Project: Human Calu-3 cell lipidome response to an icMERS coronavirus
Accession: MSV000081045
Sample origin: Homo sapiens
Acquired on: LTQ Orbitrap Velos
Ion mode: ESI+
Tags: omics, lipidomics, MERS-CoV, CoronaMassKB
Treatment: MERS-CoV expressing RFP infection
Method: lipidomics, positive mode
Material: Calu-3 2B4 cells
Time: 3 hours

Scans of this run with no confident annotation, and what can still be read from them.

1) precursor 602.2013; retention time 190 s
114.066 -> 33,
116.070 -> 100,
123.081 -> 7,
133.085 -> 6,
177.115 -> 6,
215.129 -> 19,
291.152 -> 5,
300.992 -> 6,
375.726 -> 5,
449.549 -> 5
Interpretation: Fragments with one fitting formula: 123.081 C8H11O+, 116.070 C5H10NO2+, 114.066 C4H8N3O+. No confident formula. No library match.

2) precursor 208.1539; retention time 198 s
88.074 -> 4,
96.128 -> 9,
126.075 -> 18,
132.088 -> 5,
146.145 -> 12,
150.098 -> 18,
163.058 -> 7,
180.122 -> 100 <C7H18NO4+ (C2H4 lost)>,
190.143 -> 28 <C9H20NO3+ (H2O lost)>,
191.131 -> 4
Interpretation: Ion formula probably C9H22NO4+. (p = 0.82)

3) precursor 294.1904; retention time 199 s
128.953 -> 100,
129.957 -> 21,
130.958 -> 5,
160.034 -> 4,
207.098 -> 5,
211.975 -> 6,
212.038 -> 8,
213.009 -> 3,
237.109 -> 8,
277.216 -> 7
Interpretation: Ion formula probably C13H28NO6+. This scan alone may not settle the call. Some main peaks are unassigned, so the spectrum may be mixed.
